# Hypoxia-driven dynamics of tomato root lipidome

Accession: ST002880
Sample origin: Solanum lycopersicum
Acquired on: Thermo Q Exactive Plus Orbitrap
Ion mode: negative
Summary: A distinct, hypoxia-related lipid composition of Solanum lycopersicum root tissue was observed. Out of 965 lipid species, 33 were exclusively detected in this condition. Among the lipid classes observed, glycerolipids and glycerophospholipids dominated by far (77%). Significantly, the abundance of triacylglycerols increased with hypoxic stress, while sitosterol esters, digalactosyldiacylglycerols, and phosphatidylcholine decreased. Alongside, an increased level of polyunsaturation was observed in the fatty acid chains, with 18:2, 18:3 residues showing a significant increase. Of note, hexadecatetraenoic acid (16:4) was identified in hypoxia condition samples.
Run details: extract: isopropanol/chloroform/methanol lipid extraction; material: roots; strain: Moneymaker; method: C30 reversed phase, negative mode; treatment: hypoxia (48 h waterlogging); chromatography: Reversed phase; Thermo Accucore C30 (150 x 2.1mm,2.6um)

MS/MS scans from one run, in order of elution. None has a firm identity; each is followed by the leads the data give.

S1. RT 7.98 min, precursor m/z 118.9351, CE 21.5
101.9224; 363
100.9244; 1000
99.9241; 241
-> Reads as inorganic or metal-containing ion. This scan alone may not settle the call. Confidence 0.78. The spectrum may be mixed.

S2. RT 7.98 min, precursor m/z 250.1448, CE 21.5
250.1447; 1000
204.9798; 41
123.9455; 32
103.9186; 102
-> Reads as inorganic or metal-containing ion. This scan alone may not settle the call. Confidence 0.78.

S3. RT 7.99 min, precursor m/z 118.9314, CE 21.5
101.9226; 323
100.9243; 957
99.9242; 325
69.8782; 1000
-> Reads as inorganic or metal-containing ion. Confidence 0.80. The spectrum may be mixed.

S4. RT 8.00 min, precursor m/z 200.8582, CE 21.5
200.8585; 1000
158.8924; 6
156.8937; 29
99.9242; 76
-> Reads as inorganic or metal-containing ion. Confidence 0.80.

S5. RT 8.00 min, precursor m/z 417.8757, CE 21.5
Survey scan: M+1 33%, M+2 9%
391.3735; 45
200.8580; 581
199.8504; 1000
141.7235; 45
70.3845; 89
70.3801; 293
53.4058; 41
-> Reads as inorganic or metal-containing ion. This scan alone may not settle the call. Confidence 0.78.

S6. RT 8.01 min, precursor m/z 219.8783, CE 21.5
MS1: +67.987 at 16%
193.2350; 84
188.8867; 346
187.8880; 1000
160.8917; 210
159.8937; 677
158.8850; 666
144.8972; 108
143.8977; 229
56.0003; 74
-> Reads as inorganic or metal-containing ion. Confidence 0.80.

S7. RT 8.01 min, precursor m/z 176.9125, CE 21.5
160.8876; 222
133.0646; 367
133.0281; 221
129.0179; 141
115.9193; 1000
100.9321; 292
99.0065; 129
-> Reads as inorganic or metal-containing ion. Confidence 0.80.

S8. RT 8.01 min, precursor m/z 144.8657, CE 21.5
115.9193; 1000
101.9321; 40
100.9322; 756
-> Reads as inorganic or metal-containing ion. Confidence 0.80. The spectrum may be mixed.

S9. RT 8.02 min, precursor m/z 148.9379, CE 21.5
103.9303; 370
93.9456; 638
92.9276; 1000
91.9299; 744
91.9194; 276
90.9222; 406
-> Reads as inorganic or metal-containing ion. Confidence 0.80. The spectrum may be mixed.

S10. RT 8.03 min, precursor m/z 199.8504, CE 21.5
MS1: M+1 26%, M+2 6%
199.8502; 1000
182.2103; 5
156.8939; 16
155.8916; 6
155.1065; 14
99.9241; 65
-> Reads as inorganic or metal-containing ion. Confidence 0.80.

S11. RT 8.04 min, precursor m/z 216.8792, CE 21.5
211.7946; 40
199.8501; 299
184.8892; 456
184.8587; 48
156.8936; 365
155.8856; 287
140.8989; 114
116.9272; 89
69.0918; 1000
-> Reads as inorganic or metal-containing ion. Confidence 0.80.

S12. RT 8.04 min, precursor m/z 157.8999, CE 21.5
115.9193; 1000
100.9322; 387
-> Reads as inorganic or metal-containing ion. Confidence 0.80.

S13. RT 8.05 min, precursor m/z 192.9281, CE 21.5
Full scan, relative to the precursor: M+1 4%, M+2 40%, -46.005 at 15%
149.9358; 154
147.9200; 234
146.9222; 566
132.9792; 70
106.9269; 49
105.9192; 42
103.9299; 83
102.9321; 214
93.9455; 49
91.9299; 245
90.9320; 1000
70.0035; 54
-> Reads as inorganic or metal-containing ion. Confidence 0.80.

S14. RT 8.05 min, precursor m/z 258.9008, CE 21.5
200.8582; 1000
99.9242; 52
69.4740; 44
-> Reads as inorganic or metal-containing ion. This scan alone may not settle the call. Confidence 0.78.

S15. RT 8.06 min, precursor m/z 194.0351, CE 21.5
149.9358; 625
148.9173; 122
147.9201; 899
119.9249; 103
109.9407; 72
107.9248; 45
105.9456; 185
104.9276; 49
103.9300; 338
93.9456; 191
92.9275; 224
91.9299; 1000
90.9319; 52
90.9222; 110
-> Reads as inorganic or metal-containing ion. Confidence 0.80. The spectrum may be mixed.

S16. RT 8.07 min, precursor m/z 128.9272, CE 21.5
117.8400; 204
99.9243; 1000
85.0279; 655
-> Reads as inorganic or metal-containing ion. This scan alone may not settle the call. Confidence 0.78. The spectrum may be mixed.
